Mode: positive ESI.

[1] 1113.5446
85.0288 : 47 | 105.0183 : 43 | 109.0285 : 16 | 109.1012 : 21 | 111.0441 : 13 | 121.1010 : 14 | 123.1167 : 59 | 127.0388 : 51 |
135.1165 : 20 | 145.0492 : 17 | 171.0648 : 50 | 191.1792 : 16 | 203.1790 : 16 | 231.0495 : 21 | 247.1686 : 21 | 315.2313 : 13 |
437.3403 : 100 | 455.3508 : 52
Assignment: Tentative composition C55H85O23+. Estimated probability 0.65. RT 6.7 min.
Annotated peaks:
- 85.0288 C4H5O2+
- 105.0183 C3H5O4+
- 109.0285 C6H5O2+
- 109.1012 C8H13+
- 111.0441 C6H7O2+
- 121.1010 C9H13+
- 123.1167 C9H15+
- 127.0388 C6H7O3+
- 135.1165 C10H15+
- 145.0492 C6H9O4+
- 171.0648 C8H11O4+
- 191.1792 C14H23+
- 203.1790 C15H23+
- 231.0495 C9H11O7+
- 247.1686 C16H23O2+
- 315.2313 C21H31O2+
- 437.3403 C30H45O2+
- 455.3508 C30H47O3+

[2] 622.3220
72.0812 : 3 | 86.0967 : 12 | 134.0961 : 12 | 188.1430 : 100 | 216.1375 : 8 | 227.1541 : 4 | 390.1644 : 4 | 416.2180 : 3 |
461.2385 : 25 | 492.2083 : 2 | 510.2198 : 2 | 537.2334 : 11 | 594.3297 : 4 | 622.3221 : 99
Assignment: Tentative composition C32H48NO11+. This ion alone may not settle the call. Estimated probability 0.65. RT 6.8 min.
Annotated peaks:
- 86.0967 C5H12N+
- 134.0961 C9H12N+
- 188.1430 C13H18N+
- 216.1375 C14H18NO+
- 461.2385 C22H37O10+
- 537.2334 C27H37O11+ (loss of C5H11N)
- 594.3297 C31H48NO10+ (loss of CO)
- 622.3221 precursor

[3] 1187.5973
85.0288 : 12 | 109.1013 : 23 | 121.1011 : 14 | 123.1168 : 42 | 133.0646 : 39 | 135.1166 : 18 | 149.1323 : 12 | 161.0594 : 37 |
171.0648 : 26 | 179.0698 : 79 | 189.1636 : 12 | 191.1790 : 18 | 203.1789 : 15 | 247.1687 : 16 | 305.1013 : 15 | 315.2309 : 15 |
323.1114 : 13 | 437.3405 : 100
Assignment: Tentative composition C57H91N2O24+. This ion alone may not settle the call. Estimated probability 0.76. RT 6.9 min.
Annotated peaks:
- 85.0288 C4H5O2+
- 109.1013 C8H13+
- 121.1011 C9H13+
- 123.1168 C9H15+
- 133.0646 C9H9O+
- 135.1166 C10H15+
- 149.1323 C11H17+
- 161.0594 C10H9O2+
- 171.0648 C8H11O4+
- 179.0698 C10H11O3+
- 189.1636 C14H21+
- 191.1790 C14H23+
- 203.1789 C15H23+
- 247.1687 C16H23O2+
- 305.1013 C16H17O6+
- 315.2309 C21H31O2+
- 323.1114 C16H19O7+
- 437.3405 C30H45O2+

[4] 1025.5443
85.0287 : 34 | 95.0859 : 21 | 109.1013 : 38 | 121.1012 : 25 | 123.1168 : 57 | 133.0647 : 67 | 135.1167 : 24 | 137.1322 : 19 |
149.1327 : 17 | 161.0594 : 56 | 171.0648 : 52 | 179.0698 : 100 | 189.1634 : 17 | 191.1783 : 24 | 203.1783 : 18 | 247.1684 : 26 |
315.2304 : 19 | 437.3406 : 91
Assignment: Fragments with one fitting formula: 149.1327 C11H17+, 137.1322 C10H17+, 135.1167 C10H15+, 123.1168 C9H15+, 121.1012 C9H13+, 109.1013 C8H13+, 95.0859 C7H11+, 85.0287 C4H5O2+. Formula: undetermined. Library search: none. RT 6.9 min.

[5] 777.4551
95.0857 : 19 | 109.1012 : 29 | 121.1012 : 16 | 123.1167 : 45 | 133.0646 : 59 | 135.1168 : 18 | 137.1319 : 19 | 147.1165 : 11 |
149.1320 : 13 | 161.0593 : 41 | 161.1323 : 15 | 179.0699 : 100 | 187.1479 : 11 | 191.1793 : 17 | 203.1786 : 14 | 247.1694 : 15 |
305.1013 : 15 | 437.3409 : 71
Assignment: Fragments with one fitting formula: 161.1323 C12H17+, 149.1320 C11H17+, 147.1165 C11H15+, 137.1319 C10H17+, 135.1168 C10H15+, 123.1167 C9H15+, 121.1012 C9H13+, 109.1012 C8H13+, 95.0857 C7H11+. Formula: undetermined. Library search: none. RT 6.9 min.

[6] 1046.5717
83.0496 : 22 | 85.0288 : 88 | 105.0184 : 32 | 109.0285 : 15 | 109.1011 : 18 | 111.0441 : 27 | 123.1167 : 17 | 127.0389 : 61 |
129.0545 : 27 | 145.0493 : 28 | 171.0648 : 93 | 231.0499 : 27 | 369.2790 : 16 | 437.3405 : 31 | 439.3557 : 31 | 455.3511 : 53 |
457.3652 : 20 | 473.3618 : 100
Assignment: Fragments with one fitting formula: 127.0389 C6H7O3+, 123.1167 C9H15+, 111.0441 C6H7O2+, 109.1011 C8H13+, 109.0285 C6H5O2+, 105.0184 C3H5O4+, 85.0288 C4H5O2+, 83.0496 C5H7O+. Formula: undetermined. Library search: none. RT 6.8 min.

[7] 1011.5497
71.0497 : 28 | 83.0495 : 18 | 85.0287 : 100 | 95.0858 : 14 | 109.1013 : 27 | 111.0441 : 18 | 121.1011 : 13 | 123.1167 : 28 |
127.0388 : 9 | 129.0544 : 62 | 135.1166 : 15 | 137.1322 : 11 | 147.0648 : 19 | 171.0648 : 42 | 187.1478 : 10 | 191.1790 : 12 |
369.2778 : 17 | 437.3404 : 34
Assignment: Tentative composition C52H83O19+. Estimated probability 0.84. RT 6.8 min.
Annotated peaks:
- 71.0497 C4H7O+
- 83.0495 C5H7O+
- 85.0287 C4H5O2+
- 95.0858 C7H11+
- 109.1013 C8H13+
- 111.0441 C6H7O2+
- 121.1011 C9H13+
- 123.1167 C9H15+
- 127.0388 C6H7O3+
- 129.0544 C6H9O3+
- 135.1166 C10H15+
- 137.1322 C10H17+
- 147.0648 C6H11O4+
- 171.0648 C8H11O4+
- 187.1478 C14H19+
- 191.1790 C14H23+
- 369.2778 C25H37O2+
- 437.3404 C30H45O2+

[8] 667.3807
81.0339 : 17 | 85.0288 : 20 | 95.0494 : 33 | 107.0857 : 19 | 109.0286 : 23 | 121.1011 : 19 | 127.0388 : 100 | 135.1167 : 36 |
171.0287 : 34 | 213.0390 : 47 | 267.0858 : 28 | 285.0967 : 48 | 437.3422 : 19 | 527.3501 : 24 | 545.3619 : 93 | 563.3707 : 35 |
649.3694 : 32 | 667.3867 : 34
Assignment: Losses from the precursor: H2O to 649.3694. Candidate ion formulas, none certain: C39H55O9+ (95% of fragment height); C34H55N2O11+ (100% of fragment height); C37H56NaO9+ (100% of fragment height). If right, neutral C39H54O9, [M+H]+. If C39H55O9+: fragments: 563.3707 C36H51O5+, 545.3619 C36H49O4+, 527.3501 C36H47O3+, 437.3422 C30H45O2+, 285.0967 C13H17O7+, 267.0858 C13H15O6+, 213.0390 C9H9O6+, 171.0287 C7H7O5+, 135.1167 C10H15+, 127.0388 C6H7O3+, 121.1011 C9H13+, 109.0286 C6H5O2+, 107.0857 C8H11+, 95.0494 C6H7O+, 85.0288 C4H5O2+, 81.0339 C5H5O+. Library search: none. RT 6.7 min.

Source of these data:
Source: Ceanothus americanus
Mass spectrometer: Orbitrap Fusion
Material: flower
Setting: botanical garden, adult live plants
Study: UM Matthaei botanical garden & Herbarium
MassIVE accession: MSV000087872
